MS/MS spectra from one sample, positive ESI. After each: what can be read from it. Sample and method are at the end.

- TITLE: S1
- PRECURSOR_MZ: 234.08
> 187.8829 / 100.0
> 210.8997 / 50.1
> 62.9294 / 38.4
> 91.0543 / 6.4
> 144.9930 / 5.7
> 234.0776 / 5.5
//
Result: Likely inorganic or metal-containing ion. Observed at 772 s.

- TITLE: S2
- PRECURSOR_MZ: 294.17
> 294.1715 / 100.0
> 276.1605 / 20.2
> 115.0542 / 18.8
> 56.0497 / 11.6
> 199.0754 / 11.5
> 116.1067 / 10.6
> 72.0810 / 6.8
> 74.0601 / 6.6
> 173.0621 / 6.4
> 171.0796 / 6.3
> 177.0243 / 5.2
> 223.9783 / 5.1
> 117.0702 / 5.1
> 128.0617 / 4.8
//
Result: Low-mass fragments fit 117.0702 C9H9+, 116.1067 C6H14NO+, 115.0542 C9H7+, 74.0601 C3H8NO+, 72.0810 C4H10N+, 56.0497 C3H6N+. No confident formula. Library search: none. Observed at 774 s.

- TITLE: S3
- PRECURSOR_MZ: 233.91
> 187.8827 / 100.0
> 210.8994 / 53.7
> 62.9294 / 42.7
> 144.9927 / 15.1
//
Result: Likely inorganic or metal-containing ion. Observed at 775 s.

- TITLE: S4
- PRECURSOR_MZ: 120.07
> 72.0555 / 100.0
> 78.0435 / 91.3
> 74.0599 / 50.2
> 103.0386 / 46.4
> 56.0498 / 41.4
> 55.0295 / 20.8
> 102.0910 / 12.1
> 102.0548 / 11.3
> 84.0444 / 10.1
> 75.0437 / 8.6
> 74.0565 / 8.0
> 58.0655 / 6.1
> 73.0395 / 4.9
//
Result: Low-mass fragments fit 58.0655 C3H8N+, 55.0295 C2H3N2+. No confident formula. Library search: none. Observed at 775 s.

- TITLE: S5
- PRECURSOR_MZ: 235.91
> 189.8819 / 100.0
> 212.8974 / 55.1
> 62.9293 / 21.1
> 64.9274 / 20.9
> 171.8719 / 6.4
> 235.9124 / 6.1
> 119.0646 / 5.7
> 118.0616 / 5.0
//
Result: Likely inorganic or metal-containing ion. Observed at 776 s.

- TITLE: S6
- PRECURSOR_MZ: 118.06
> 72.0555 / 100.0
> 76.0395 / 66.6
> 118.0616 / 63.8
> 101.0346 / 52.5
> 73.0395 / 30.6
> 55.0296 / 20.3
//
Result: Low-mass fragments fit 101.0346 C3H5N2O2+, 76.0395 C2H6NO2+, 73.0395 C2H5N2O+, 72.0555 C2H6N3+, 55.0296 C2H3N2+. No confident formula. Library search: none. Observed at 777 s.

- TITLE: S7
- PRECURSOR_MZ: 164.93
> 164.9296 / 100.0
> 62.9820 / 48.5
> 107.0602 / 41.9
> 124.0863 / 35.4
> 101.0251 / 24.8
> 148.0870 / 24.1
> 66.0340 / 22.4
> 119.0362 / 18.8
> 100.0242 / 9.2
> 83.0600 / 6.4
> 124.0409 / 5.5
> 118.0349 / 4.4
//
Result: No confident formula. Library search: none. Observed at 778 s.

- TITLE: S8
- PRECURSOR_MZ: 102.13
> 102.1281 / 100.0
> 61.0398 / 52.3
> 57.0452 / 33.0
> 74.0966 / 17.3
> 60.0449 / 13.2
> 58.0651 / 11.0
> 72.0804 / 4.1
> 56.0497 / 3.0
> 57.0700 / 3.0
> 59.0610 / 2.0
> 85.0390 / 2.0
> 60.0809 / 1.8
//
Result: No confident formula. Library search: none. Observed at 779 s.

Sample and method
Source: Homo sapiens
MS platform: Q Exactive
Preparation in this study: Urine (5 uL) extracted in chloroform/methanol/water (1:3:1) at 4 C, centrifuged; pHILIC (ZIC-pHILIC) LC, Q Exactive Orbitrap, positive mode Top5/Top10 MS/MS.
Smoking: Smoker
Method: pHILIC, Q Exactive, positive mode MS/MS
Clinical group: resistant hypertension patients
Extract: chloroform/methanol/water (1:3:1)
Material: urine
Data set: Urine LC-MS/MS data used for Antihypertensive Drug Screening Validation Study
Tags: urine, drug screening, metabolomics, antihypertensives, human, metabolism
